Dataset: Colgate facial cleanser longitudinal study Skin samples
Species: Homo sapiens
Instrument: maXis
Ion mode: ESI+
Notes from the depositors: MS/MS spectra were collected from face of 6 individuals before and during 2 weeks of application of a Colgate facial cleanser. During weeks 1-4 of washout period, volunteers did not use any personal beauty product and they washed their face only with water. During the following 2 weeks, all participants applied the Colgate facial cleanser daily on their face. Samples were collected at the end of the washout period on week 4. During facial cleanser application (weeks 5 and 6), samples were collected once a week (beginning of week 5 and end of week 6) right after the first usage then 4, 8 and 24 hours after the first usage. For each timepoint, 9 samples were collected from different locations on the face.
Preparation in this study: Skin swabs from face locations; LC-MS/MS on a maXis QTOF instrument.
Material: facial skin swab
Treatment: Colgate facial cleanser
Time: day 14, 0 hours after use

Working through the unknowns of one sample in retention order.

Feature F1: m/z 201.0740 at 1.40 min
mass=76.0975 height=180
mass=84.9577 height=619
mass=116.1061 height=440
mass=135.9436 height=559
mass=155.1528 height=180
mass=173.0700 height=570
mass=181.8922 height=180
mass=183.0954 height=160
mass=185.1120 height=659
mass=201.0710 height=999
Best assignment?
Tentative composition C9H13O5+. A better scan would help confirm this.

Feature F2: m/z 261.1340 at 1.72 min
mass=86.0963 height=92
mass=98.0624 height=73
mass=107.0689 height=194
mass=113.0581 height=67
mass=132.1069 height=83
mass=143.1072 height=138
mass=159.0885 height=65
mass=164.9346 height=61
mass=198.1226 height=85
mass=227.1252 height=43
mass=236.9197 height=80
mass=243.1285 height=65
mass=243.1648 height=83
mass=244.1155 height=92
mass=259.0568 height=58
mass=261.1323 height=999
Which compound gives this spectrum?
By mass alone: 143.1072 C8H15O2+, 107.0689 C4H11O3+, 86.0963 C5H12N+. Possible markers: 86.0963 (leucine or isoleucine immonium). Candidate ion formulas, none certain: C13H17N4O2+ (45% of fragment height). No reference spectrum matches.

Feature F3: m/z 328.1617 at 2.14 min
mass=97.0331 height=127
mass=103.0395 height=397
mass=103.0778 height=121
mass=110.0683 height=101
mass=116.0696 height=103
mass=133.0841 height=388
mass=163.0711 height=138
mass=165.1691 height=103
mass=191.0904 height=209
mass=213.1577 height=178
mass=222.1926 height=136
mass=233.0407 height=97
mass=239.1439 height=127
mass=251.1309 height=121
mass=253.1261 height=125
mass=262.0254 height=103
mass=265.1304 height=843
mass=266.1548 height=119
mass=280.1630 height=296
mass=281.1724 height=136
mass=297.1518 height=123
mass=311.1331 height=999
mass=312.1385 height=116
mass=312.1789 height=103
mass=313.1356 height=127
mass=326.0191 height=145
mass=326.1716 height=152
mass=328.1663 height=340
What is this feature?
By mass alone: 116.0696 C5H10NO2+. Formula: undetermined. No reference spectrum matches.

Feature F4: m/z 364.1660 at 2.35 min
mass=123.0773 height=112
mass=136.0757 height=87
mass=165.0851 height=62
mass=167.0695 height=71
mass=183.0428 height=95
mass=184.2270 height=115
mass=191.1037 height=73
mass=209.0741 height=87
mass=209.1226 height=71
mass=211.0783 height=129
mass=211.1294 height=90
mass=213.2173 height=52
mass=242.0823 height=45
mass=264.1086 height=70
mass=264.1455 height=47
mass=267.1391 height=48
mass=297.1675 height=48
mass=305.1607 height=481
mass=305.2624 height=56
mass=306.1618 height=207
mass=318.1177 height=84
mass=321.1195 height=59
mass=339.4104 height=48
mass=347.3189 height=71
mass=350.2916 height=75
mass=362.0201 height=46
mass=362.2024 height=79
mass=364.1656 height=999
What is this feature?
Tentative composition C21H22N3O3+. A better scan would help confirm this.

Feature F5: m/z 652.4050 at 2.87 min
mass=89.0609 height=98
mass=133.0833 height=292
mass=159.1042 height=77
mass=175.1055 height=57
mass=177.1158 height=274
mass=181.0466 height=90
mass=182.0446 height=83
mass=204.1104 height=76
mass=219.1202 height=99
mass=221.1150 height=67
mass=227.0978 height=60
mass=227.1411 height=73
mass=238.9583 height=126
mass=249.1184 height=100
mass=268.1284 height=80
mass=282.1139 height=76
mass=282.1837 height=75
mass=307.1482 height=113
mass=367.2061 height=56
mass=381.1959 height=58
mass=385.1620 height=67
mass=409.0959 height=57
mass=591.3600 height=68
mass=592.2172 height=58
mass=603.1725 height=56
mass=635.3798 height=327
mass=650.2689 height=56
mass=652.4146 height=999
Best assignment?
Composition C28H62NO15+; not identified further. A better scan would help confirm this. (p = 0.92).
Annotated peaks: 89.0609: C4H9O2+; 182.0446: C8H8NO4+; 227.1411: C16H19O+; 282.1139: C17H16NO3+; 282.1837: C19H24NO+; 307.1482: C24H19+; 591.3600: C26H55O14+ (loss of C2H7NO); 635.3798: C28H59O15+ (loss of NH3); 652.4146: C28H62NO15+ precursor

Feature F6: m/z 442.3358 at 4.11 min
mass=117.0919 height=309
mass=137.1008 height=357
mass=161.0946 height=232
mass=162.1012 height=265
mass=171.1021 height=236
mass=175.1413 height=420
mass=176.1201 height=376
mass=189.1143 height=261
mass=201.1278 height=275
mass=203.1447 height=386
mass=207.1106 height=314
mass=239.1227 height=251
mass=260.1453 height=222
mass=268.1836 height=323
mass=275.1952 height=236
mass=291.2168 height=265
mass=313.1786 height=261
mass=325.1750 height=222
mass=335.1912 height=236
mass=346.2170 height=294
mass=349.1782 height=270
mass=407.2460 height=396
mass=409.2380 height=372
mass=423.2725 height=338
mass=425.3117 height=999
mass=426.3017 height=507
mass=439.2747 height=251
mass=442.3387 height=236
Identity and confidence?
Tentative composition C21H48NO8+. Another ion of the same compound would help confirm this. Much of the strong signal is not assigned to this ion.

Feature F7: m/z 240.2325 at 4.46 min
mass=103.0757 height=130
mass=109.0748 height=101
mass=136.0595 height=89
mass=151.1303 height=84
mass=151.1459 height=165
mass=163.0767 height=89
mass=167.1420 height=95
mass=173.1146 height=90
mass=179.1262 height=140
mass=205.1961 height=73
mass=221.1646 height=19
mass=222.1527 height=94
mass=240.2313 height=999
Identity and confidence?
Tentative composition C15H30NO+. A better scan would help confirm this.

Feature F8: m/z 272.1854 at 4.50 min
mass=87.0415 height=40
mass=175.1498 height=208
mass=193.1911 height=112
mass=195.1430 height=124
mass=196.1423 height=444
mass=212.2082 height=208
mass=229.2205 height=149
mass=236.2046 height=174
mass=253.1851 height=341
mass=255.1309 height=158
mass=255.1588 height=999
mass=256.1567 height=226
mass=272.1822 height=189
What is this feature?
Composition C14H26NO4+; not identified further. A better scan would help confirm this.

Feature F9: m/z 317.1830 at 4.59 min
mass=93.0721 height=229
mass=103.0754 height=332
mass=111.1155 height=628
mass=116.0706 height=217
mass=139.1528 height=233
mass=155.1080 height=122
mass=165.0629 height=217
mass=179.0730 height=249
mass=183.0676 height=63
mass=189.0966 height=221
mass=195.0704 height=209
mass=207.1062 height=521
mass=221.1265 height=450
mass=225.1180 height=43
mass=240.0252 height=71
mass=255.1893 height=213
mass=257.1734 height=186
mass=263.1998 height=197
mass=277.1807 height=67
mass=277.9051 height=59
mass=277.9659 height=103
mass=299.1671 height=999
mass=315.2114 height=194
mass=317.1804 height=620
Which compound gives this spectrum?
By mass alone: 116.0706 C5H10NO2+, 111.1155 C8H15+. Formula: undetermined. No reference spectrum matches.

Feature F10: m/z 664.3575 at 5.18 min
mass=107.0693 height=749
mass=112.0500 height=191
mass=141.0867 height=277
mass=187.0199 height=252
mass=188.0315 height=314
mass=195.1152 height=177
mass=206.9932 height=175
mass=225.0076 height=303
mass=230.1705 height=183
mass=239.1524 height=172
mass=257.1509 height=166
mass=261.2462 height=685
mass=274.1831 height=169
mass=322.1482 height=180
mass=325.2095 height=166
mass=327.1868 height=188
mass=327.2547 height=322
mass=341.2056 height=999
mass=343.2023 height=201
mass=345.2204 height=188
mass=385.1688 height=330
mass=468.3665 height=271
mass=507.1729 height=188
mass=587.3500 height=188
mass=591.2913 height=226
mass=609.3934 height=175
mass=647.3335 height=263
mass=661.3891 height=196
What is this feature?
Losses from the precursor: NH3 to 647.3335. By mass alone: 107.0693 C4H11O3+. Formula: undetermined. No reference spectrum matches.

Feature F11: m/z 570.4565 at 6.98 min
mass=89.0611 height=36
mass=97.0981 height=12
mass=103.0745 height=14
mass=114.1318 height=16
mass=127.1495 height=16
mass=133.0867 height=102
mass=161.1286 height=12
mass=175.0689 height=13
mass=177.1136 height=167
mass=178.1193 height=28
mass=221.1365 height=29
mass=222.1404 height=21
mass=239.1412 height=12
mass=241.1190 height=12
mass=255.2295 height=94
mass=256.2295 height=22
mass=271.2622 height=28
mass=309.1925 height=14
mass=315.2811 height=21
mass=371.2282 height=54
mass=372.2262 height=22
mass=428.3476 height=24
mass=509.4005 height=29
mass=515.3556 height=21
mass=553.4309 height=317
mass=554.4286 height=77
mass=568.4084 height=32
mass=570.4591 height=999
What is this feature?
Composition C29H64NO9+; not identified further. Class: Organooxygen compounds. A better scan would help confirm this. (p = 0.95).
Annotated peaks: 103.0745: C5H11O2+; 133.0867: C6H13O3+; 221.1365: C10H21O5+; 255.2295: C16H31O2+; 271.2622: C17H35O2+; 371.2282: C16H35O9+; 509.4005: C27H57O8+ (loss of C2H7NO); 553.4309: C29H61O9+ (loss of NH3); 554.4286: C28H60NO9+ (loss of CH4)

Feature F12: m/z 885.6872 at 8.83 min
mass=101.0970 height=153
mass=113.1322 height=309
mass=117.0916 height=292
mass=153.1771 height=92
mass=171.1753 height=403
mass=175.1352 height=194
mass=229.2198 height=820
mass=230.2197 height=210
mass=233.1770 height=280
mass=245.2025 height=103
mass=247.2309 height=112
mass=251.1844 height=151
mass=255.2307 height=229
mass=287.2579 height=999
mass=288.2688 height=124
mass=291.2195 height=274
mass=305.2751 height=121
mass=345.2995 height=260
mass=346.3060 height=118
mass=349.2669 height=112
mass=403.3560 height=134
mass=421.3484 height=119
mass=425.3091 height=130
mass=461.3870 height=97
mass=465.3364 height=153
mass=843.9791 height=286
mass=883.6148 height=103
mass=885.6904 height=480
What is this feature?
By mass alone: 171.1753 C11H23O+, 117.0916 C6H13O2+, 113.1322 C8H17+, 101.0970 C6H13O+. Formula: undetermined. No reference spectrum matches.

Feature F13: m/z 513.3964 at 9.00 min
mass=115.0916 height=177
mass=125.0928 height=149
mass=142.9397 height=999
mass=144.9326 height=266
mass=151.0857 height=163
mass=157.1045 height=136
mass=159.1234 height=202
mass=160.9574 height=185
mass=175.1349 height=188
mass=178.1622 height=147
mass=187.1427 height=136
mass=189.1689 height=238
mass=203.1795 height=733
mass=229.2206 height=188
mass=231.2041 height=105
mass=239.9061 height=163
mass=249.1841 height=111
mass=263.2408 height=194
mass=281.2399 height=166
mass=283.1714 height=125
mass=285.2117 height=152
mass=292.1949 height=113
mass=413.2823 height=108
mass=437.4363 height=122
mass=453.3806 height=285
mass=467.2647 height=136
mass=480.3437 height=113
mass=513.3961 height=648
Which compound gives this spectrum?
Composition C33H53O4+; not identified further. A better scan would help confirm this. Much of the strong signal is not assigned to this ion.

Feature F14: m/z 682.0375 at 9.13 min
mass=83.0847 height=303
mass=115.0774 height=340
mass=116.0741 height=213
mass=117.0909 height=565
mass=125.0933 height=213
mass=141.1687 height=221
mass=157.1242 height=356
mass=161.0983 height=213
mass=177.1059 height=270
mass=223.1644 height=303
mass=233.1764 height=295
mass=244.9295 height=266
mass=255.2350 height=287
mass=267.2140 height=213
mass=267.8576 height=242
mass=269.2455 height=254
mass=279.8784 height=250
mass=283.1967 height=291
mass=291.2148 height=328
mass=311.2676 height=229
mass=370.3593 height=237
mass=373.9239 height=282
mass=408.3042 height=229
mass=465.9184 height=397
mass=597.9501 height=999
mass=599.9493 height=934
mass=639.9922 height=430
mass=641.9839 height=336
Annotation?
Losses from the precursor: C3H6 to 639.9922. By mass alone: 83.0847 C6H11+. Formula: undetermined. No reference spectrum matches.

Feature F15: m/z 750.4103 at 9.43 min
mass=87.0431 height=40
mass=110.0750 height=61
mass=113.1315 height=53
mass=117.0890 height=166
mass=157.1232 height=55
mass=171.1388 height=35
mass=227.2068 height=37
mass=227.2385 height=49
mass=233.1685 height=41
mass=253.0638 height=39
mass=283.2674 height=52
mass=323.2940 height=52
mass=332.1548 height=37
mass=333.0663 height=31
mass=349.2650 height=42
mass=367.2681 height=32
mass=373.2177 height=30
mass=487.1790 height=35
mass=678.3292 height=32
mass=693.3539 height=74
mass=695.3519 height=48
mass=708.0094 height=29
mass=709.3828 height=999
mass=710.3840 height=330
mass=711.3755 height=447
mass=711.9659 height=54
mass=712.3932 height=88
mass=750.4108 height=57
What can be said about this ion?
By mass alone: 157.1232 C9H17O2+, 113.1315 C8H17+. Formula: undetermined. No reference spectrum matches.
